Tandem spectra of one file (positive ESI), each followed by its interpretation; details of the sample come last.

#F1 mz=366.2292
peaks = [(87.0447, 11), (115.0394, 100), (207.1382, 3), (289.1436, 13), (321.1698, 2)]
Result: By mass alone: 115.0394 C5H7O3+, 87.0447 C4H7O2+. Ranked ion formulas (unconfirmed): C20H32NO5+ (84% of fragment height). RT 5.1 min.

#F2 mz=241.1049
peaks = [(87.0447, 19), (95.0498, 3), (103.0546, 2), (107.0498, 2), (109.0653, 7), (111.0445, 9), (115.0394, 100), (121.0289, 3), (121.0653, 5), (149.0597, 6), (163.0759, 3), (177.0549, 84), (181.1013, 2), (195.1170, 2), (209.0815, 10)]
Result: By mass alone: 115.0394 C5H7O3+, 87.0447 C4H7O2+. RT 3.8 min.

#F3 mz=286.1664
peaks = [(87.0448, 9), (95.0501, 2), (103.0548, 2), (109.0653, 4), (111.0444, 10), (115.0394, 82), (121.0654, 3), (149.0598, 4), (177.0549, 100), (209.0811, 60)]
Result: By mass alone: 115.0394 C5H7O3+, 111.0444 C6H7O2+, 87.0448 C4H7O2+. RT 3.8 min.

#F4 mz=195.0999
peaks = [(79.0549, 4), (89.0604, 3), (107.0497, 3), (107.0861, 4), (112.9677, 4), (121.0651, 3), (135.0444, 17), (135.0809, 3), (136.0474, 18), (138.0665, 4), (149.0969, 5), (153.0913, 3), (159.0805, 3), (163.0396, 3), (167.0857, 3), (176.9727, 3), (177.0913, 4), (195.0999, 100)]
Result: Precursor loses 2 H2O to 159.0805. By mass alone: 138.0665 C6H8N3O+, 89.0604 C4H9O2+. Commonly read as 89.0604 (polyethylene glycol unit), though other structures fit. RT 3.8 min.

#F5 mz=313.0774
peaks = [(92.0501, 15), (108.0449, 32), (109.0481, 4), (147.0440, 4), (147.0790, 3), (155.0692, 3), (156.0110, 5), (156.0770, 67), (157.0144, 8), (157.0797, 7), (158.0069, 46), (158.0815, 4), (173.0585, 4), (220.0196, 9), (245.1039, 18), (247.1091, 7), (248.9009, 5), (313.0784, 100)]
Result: By mass alone: 156.0770 C6H10N3O2+, 108.0449 C6H6NO+, 92.0501 C6H6N+. RT 4.1 min.

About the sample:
Sample origin: Stachytarpheta cayennensis
Instrument: Q Exactive
Sample: method: C18 reverse phase, positive mode, Q Exactive; latitude and longitude as deposited: 21.64 N, 158.07 W; material: plant; extract: methanol-water (4:1)
Project: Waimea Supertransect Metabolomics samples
